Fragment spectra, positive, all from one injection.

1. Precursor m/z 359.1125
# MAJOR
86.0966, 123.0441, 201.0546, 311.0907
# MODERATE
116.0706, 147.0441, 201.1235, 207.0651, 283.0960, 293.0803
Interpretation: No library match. No confident formula. Fragments with one fitting formula: 116.0706 C5H10NO2+, 86.0966 C5H12N+. Often a marker: 86.0966 (leucine or isoleucine immonium); isomers are possible. Retention 2.3 min.

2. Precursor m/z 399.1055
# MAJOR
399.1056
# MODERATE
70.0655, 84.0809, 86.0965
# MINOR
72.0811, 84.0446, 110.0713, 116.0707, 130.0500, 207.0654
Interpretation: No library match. No confident formula. Fragments with one fitting formula: 130.0500 C5H8NO3+, 116.0707 C5H10NO2+, 86.0965 C5H12N+, 84.0809 C5H10N+, 84.0446 C4H6NO+, 72.0811 C4H10N+, 70.0655 C4H8N+. Often a marker: 86.0965 (leucine or isoleucine immonium), 84.0809 (lysine or pipecolate immonium), 84.0446 (glutamate or glutamine fragment); isomers are possible. Retention 2.3 min.

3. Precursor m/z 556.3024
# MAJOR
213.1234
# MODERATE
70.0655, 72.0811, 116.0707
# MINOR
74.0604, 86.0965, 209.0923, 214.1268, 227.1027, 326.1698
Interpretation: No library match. No confident formula. Fragments with one fitting formula: 116.0707 C5H10NO2+, 74.0604 C3H8NO+, 72.0811 C4H10N+, 70.0655 C4H8N+. Often a marker: 70.0655 (proline immonium); isomers are possible. Retention 2.3 min.

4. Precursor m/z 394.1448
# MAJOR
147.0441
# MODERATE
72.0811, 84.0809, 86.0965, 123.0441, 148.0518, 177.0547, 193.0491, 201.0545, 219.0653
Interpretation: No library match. No confident formula. Fragments with one fitting formula: 86.0965 C5H12N+, 84.0809 C5H10N+, 72.0811 C4H10N+. Often a marker: 86.0965 (leucine or isoleucine immonium), 84.0809 (lysine or pipecolate immonium); isomers are possible. Retention 2.3 min.

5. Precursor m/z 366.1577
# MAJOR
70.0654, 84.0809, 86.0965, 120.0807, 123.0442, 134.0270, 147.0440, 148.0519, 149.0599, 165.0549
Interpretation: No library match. Ranked ion formulas (unconfirmed): C15H28NO7S+ 0.81. Top candidate: [M+H]+ of C15H27NO7S. Under C15H28NO7S+: fragment formulas: 165.0549 C9H9O3+, 149.0599 C9H9O2+, 147.0440 C9H7O2+, 134.0270 C4H8NO2S+, 123.0442 C7H7O2+, 120.0807 C8H10N+, 86.0965 C5H12N+, 84.0809 C5H10N+, 70.0654 C4H8N+. Retention 2.3 min.

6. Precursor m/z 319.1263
# MAJOR
319.1264 [C14H20N2NaO5+ precursor]
# MODERATE
84.0810 [C5H10N+], 211.0968 [C11H15O4+ (C3H5N2NaO lost)], 231.1106 [C11H16N2NaO2+ (C3H4O3 lost)]
# MINOR
70.0654 [C4H8N+], 86.0965 [C5H12N+], 121.1013 [C9H13+ (C5H7N2NaO5 lost)], 122.0270, 123.0442 [C7H7O2+ (C7H13N2NaO3 lost)], 255.1216
Interpretation: Best ion formula, uncertain: C14H20N2NaO5+. Estimated probability 0.68. Retention 2.3 min.

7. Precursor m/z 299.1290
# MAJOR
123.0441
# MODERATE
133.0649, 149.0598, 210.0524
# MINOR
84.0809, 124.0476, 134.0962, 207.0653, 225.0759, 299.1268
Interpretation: Likely calcium adduct ion: CaC11H28O4Cl+. Estimated probability 0.52. Retention 2.4 min.

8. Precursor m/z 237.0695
# MAJOR
133.0760 [C8H9N2+ (C3H4O2S lost)], 237.0692 [C11H13N2O2S+ precursor]
# MODERATE
218.1010
# MINOR
84.0811 [C5H10N+ (C6H3NO2S lost)], 86.9900 [C3H3OS+ (C8H10N2O lost)], 87.0443 [C4H7O2+ (C7H6N2S lost)], 106.0650 [C7H8N+ (C4H5NO2S lost)], 134.0796, 192.0851, 219.0647
Interpretation: C11H13N2O2S+; most likely C11H12N2O2S as [M+H]+. No structure assigned. Class: Carboxylic acids and derivatives. Estimated probability 0.77. Retention 2.4 min.
Candidates for C11H12N2O2S [M+H]+, with the chance of each: 14% CNc1ccccc1C1=NC(C(=O)O)CS1 (in silico) | 86% none of these

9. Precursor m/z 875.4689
# MAJOR
204.1019 [C12H14NO2+], 292.2014 [C16H26N3O2+], 438.2387 [C25H32N3O4+]
# MODERATE
72.0810 [C4H10N+], 147.0440 [C9H7O2+], 275.1745 [C16H23N2O2+], 439.2420
# MINOR
221.1284 [C12H17N2O2+], 274.1904 [C16H24N3O+], 293.2054
Interpretation: Best ion formula, uncertain: C50H63N6O8+. Estimated probability 0.67. Retention 2.5 min.

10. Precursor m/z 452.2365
# MAJOR
146.0812 [C6H12NO3+]
# MODERATE
84.0810 [C5H10N+], 86.0965 [C5H12N+], 100.0757 [C5H10NO+], 259.1649 [C12H23N2O4+ (C10H11NO3 lost)]
# MINOR
70.0654 [C4H8N+], 243.1492 [C15H19N2O+], 320.1961 [C17H26N3O3+ (C5H8O4 lost)], 348.1917 [C18H26N3O4+ (C4H8O3 lost)], 425.2401
Interpretation: C22H34N3O7+; most likely C22H33N3O7 as [M+H]+. No structure assigned. Estimated probability 0.87. Retention 2.5 min.

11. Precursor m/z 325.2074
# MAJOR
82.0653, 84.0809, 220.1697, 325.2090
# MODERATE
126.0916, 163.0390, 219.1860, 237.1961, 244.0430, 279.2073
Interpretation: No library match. No confident formula. Fragments with one fitting formula: 126.0916 C7H12NO+, 84.0809 C5H10N+, 82.0653 C5H8N+. Often a marker: 84.0809 (lysine or pipecolate immonium); isomers are possible. Retention 2.5 min.

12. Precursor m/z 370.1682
# MAJOR
130.0499 [C5H8NO3+], 265.0860
# MODERATE
84.0446 [C4H6NO+], 86.0966 [C5H12N+], 109.1011 [C8H13+], 141.0365 [C7H9OS+], 172.0393 [C10H6NO2+ (C8H22O3S lost)], 189.1272 [C13H17O+ (C5H11NO4S lost)], 223.1148 [C13H19OS+ (C5H9NO4 lost)], 297.1109
Interpretation: Best ion formula, uncertain: C18H28NO5S+. Estimated probability 0.77. Retention 2.6 min.

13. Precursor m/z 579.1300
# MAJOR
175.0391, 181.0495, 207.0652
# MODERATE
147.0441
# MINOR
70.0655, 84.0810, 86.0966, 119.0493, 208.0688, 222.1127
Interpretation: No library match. Ranked ion formulas (unconfirmed): C21H27N2O17+ 0.25. Fragments with one fitting formula: 86.0966 C5H12N+, 84.0810 C5H10N+, 70.0655 C4H8N+. Retention 2.6 min.

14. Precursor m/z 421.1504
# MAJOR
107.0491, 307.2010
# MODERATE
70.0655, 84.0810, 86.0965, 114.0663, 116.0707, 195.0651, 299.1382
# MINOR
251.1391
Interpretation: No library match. No confident formula. Fragments with one fitting formula: 116.0707 C5H10NO2+, 86.0965 C5H12N+, 84.0810 C5H10N+, 70.0655 C4H8N+. Often a marker: 86.0965 (leucine or isoleucine immonium), 84.0810 (lysine or pipecolate immonium), 70.0655 (proline immonium); isomers are possible. Retention 2.6 min.

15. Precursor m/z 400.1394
# MAJOR
283.0597 [C16H11O5+ (C5H11NO2 lost)]
# MODERATE
284.0632
# MINOR
70.0647, 72.0803 [C4H10N+], 84.0809, 86.0966, 103.0390 [C4H7O3+], 118.0863 [C5H12NO2+], 130.0653, 207.1131
Interpretation: Best ion formula, uncertain: C21H22NO7+. This scan alone may not settle the call. Estimated probability 0.80. Retention 2.7 min.

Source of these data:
Organism or sample type: Mus musculus
Acquired on: Q Exactive
Preparation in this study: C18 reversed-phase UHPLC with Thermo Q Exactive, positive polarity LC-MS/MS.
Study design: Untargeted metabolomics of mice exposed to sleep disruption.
Sample metadata: treatment: sleep disruption (group not specified); method: C18 reversed-phase UHPLC, positive mode, Q Exactive; strain: C57BL/6N
Study: ONR MouseStudy
MassIVE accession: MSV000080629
